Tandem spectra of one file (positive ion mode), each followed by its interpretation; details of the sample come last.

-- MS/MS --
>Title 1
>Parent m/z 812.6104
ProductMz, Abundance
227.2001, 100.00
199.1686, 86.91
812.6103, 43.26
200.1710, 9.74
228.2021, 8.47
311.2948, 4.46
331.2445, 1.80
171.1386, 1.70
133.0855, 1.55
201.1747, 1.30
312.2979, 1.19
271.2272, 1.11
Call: Likely CCCCCCCCCCCC(=O)OCCOCCOCCOCCOCCOCCOCCOCCOCCOCCOC(=O)CCCCCCCCC or a close isomer (C42H82O13, [M+NH4]+). Class: Glycerolipids. Estimated probability 0.76. Retention time: 405 s.
Fragment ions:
812.6103: precursor
311.2948: C20H39O2+
227.2001: C14H27O2+
199.1686: C12H23O2+
Ranked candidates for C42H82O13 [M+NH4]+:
CCCCCCCCCCCC(=O)OCCOCCOCCOCCOCCOCCOCCOCCOCCOCCOC(=O)CCCCCCCCC: 0.76
something else: 0.24

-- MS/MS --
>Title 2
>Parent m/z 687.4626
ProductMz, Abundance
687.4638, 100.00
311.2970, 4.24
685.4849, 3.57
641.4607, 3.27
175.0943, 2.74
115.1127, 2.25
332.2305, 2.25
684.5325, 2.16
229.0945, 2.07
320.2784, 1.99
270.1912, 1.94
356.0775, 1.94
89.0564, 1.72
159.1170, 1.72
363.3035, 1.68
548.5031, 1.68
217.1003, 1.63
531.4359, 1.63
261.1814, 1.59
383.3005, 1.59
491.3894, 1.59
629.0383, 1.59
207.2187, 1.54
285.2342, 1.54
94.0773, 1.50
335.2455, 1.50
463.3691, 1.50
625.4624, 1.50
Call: Tentative composition C35H68NaO11+. Another ion of the same compound would help confirm this. Retention time: 409 s.

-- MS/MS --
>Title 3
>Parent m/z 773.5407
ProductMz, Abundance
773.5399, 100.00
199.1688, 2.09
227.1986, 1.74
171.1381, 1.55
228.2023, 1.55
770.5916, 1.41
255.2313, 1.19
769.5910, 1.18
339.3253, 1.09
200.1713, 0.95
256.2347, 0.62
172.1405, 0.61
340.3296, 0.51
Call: The ion is C40H78NaO12+. Another ion of the same compound would help confirm this. Retention time: 414 s.

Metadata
Sample origin: Homo sapiens
Acquired on: maXis
This injection: method: RP C18 LC-MS/MS positive, maXis qTOF; material: feces (swab extract); extract: 90% ethanol
Project: AMG 500 antibiotics 09222016
